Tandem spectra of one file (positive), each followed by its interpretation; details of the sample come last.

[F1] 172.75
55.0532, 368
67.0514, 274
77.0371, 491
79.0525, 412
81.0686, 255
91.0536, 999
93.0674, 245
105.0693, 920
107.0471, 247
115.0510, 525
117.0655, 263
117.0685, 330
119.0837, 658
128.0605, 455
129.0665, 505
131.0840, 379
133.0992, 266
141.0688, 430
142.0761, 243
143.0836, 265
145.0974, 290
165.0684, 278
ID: Formula: undetermined. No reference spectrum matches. RT = 23.6 min

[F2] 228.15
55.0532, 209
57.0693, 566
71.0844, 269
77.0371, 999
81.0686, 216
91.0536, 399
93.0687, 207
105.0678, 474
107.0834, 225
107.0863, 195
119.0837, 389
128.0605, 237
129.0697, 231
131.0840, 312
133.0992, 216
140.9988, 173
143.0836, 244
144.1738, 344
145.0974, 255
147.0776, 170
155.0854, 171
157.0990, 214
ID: Fragments with one fitting formula: 155.0854 C12H11+, 129.0697 C10H9+. Formula: undetermined. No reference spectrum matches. RT = 23.6 min

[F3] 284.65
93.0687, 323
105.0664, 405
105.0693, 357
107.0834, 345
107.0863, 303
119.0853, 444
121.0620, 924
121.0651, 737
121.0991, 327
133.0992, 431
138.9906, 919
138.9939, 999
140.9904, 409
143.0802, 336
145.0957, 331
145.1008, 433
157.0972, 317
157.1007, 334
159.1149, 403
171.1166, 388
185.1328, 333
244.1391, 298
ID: Formula: undetermined. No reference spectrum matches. RT = 23.6 min

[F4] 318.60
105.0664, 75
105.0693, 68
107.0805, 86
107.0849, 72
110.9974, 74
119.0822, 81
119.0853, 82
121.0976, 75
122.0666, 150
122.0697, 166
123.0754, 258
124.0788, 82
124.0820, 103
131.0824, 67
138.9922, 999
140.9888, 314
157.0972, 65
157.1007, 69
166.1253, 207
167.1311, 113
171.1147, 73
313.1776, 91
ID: Fragments with one fitting formula: 105.0664 C3H9N2O2+. Formula: undetermined. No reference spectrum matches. RT = 23.6 min

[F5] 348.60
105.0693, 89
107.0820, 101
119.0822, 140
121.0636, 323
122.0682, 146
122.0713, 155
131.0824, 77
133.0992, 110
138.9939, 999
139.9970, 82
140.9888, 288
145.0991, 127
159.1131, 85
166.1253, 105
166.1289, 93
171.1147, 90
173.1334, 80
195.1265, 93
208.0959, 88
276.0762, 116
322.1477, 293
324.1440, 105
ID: Fragments with one fitting formula: 122.0713 C6H8N3+, 107.0820 C3H11N2O2+. Formula: undetermined. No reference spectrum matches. RT = 23.6 min

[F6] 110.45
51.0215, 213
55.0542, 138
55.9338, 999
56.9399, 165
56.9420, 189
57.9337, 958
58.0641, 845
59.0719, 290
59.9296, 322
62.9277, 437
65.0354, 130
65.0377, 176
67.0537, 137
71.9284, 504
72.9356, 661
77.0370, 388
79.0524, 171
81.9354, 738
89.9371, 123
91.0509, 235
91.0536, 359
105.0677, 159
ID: Formula: undetermined. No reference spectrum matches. RT = 23.6 min

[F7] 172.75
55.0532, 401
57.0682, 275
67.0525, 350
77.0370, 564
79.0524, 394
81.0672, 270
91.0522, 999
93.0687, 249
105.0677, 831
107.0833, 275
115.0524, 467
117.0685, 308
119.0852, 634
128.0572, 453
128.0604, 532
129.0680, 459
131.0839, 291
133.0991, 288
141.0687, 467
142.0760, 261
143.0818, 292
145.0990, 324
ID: Formula: undetermined. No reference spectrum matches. RT = 23.6 min

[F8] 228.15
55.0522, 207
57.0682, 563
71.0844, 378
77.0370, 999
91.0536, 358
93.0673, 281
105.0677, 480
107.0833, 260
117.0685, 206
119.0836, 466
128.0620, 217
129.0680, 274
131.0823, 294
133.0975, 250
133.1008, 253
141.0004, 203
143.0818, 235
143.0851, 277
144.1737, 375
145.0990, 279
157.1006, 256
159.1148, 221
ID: Formula: undetermined. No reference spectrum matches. RT = 23.6 min

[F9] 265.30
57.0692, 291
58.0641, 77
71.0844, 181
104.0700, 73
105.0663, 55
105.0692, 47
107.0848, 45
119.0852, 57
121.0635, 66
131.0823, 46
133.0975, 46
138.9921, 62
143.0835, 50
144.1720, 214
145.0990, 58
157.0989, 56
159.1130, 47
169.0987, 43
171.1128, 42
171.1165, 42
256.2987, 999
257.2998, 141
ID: Formula: undetermined. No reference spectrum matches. RT = 23.6 min

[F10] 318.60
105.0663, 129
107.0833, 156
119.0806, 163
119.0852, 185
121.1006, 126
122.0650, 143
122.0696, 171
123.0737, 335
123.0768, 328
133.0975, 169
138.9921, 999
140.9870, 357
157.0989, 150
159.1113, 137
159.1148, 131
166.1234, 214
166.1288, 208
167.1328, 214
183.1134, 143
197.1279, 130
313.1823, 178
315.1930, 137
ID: Fragments with one fitting formula: 105.0663 C3H9N2O2+. Formula: undetermined. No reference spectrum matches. RT = 23.6 min

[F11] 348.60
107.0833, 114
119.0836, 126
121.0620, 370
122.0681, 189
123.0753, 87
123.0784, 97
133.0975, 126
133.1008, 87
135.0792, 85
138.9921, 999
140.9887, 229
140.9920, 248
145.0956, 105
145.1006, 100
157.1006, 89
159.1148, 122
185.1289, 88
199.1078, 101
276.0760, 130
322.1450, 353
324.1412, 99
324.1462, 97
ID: Formula: undetermined. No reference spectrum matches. RT = 23.6 min

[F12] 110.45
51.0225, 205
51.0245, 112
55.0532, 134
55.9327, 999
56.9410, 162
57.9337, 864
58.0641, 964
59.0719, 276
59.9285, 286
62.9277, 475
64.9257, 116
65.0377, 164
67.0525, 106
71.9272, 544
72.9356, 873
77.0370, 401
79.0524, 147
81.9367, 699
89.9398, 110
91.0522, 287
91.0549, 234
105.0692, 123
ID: Formula: undetermined. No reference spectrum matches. RT = 23.7 min

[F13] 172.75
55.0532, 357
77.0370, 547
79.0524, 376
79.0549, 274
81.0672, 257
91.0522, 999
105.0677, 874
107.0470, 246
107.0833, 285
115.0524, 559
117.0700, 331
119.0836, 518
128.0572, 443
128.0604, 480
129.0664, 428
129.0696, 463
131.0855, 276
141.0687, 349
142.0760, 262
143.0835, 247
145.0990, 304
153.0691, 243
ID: Formula: undetermined. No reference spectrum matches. RT = 23.7 min

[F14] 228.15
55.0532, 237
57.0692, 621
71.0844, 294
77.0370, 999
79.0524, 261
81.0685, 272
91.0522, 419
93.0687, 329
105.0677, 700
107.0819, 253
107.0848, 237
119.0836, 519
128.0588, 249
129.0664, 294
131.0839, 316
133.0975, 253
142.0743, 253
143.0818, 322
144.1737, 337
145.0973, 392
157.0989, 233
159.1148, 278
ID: Fragments with one fitting formula: 107.0819 C3H11N2O2+. Formula: undetermined. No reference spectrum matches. RT = 23.7 min

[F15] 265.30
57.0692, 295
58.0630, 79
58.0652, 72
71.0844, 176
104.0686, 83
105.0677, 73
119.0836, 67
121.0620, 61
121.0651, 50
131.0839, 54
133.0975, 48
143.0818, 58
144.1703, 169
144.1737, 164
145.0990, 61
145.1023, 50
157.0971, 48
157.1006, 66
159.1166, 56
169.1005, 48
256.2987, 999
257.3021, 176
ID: Fragments with one fitting formula: 58.0652 C3H8N+. Formula: undetermined. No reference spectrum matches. RT = 23.7 min

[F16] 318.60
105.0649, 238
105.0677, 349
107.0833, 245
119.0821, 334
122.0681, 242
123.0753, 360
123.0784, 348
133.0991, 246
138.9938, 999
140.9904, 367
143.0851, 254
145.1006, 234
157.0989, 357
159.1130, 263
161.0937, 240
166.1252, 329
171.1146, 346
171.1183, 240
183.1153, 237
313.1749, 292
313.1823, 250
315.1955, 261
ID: Formula: undetermined. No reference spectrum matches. RT = 23.7 min

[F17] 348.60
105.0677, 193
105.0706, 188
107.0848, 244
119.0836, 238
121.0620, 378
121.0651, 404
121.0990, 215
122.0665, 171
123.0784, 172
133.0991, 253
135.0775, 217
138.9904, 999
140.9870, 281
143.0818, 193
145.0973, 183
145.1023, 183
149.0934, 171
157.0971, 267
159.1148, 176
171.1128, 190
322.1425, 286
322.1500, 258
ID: Fragments with one fitting formula: 121.0651 C8H9O+. Formula: undetermined. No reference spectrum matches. RT = 23.7 min

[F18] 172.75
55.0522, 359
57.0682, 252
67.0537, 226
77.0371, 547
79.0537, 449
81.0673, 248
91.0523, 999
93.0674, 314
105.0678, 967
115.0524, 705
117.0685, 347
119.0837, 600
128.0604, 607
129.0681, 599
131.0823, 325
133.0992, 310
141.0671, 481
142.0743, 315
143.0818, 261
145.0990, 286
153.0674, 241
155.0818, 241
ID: Formula: undetermined. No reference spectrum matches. RT = 23.7 min

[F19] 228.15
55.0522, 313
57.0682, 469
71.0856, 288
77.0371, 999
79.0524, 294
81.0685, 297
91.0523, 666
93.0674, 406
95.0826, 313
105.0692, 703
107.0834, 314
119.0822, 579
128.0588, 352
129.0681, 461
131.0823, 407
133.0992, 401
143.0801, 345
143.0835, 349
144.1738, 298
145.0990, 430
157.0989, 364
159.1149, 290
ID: Fragments with one fitting formula: 71.0856 C5H11+. Formula: undetermined. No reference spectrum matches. RT = 23.7 min

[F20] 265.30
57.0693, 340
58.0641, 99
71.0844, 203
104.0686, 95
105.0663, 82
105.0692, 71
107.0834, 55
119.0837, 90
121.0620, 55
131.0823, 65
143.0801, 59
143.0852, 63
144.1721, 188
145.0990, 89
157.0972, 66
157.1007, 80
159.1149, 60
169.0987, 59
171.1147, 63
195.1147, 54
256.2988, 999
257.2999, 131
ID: Formula: undetermined. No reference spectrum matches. RT = 23.7 min

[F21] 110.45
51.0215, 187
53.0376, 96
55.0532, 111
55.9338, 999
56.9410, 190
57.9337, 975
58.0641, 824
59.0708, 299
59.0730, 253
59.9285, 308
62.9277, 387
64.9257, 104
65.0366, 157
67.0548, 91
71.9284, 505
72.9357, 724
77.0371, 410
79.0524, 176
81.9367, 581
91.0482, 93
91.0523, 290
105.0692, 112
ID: Formula: undetermined. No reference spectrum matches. RT = 23.7 min

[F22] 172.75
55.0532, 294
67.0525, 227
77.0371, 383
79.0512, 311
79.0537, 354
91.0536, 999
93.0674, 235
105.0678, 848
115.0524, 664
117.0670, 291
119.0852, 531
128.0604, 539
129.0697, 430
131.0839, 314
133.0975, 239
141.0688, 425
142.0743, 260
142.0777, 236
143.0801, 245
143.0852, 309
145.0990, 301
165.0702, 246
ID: Formula: undetermined. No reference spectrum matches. RT = 23.7 min

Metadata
Species named by the depositors: Water
Preparation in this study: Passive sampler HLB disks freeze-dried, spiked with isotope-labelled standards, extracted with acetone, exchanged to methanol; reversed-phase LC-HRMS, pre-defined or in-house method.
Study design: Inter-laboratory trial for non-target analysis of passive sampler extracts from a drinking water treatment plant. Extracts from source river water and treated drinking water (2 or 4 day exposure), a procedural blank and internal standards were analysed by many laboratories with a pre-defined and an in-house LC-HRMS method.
Method: in-house method, reversed-phase LC-HRMS
Material: river water passive sampler extract
MassIVE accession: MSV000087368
